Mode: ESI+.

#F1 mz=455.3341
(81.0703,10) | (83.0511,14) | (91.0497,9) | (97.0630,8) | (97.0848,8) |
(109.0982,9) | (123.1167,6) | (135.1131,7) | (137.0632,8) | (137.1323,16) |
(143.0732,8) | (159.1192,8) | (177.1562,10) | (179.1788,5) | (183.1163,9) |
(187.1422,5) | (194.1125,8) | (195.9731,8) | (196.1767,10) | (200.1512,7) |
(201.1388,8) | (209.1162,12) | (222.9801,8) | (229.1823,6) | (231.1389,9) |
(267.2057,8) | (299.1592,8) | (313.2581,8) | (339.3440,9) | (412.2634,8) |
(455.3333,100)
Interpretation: Best ion formula, uncertain: C24H48NaO6+. Elutes at 7.5 min.

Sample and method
Organism: Homo sapiens
Acquired on: maXis
Method: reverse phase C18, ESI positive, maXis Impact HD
Side: Left
Treatment: immunosuppressant therapy after organ transplant
Time: clinic visit
Extract: methanol 100%
Clinical group: transplant recipients, chronic illness
Material: face skin swab
Title: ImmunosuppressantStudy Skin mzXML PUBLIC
